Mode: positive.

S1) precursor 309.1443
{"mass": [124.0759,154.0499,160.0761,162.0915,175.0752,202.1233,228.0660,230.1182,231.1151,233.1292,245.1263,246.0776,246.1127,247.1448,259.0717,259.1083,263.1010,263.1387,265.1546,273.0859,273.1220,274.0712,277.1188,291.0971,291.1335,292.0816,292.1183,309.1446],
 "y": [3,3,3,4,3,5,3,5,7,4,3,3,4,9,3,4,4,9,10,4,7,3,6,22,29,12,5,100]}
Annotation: Low-mass fragments fit 124.0759 C7H10NO+. tR 3.0 min.

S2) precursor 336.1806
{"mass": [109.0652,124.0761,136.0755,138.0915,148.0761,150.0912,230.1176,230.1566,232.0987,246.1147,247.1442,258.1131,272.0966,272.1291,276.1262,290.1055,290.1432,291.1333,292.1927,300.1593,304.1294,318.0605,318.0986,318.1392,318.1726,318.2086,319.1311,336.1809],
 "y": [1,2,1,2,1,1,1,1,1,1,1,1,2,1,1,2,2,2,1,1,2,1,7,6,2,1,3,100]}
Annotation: Low-mass fragments fit 138.0915 C8H12NO+, 124.0761 C7H10NO+, 109.0652 C7H9O+. tR 3.0 min.

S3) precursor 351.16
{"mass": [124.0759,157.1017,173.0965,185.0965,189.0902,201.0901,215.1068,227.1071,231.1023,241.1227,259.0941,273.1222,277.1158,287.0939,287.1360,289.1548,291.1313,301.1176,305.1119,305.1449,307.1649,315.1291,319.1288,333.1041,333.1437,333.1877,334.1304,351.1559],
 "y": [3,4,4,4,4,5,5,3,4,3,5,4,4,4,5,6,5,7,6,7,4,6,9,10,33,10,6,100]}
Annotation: Probably not a sample metabolite as such: calcium adduct ion, CaC16H27N2O4+. tR 3.0 min.

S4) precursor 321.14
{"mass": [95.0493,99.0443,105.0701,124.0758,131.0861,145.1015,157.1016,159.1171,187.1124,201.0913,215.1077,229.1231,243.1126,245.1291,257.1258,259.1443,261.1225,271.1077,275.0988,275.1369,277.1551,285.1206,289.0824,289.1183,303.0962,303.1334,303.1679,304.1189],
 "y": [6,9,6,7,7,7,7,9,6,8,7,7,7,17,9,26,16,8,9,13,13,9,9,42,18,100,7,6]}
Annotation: Probably not a sample metabolite as such: calcium adduct ion, CaC11H27N3O3S+. tR 3.1 min.

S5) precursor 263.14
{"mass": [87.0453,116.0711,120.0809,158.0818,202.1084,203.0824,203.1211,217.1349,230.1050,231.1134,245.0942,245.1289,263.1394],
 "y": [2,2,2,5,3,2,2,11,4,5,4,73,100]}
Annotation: Low-mass fragments fit 158.0818 C7H12NO3+. tR 3.1 min.

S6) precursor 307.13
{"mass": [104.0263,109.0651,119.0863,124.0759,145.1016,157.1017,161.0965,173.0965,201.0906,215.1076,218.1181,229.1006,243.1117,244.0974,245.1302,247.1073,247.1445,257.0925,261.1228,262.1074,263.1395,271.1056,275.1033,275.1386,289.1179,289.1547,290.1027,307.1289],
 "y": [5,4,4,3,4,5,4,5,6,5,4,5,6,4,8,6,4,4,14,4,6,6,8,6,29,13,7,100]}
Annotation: Low-mass fragments fit 124.0759 C7H10NO+, 119.0863 C9H11+, 109.0651 C7H9O+. tR 3.1 min.

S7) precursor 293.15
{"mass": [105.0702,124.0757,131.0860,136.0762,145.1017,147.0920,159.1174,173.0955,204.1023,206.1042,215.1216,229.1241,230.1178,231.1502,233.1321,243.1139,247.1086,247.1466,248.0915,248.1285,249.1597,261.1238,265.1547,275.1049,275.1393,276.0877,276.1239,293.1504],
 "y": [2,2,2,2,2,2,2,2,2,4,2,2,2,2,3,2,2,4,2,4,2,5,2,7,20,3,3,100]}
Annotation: Low-mass fragments fit 147.0920 C9H11N2+, 136.0762 C8H10NO+, 131.0860 C10H11+, 105.0702 C8H9+. tR 3.1 min.

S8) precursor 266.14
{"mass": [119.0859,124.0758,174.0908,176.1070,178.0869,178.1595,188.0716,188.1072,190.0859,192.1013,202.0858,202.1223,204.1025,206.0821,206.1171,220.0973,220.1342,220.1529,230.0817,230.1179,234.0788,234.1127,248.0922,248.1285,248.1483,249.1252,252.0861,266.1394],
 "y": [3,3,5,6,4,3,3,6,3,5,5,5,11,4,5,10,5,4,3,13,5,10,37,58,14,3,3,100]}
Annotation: Probably not a sample metabolite as such: calcium adduct ion, CaC11H25NO2Na+. tR 3.1 min.

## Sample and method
Source given for the study: environmental samples
MS platform: Q Exactive
Material: seawater dissolved organic matter
Method: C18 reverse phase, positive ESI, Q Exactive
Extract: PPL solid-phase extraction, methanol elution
Latitude and longitude as deposited: 34.85 N, 121.49 W
Study: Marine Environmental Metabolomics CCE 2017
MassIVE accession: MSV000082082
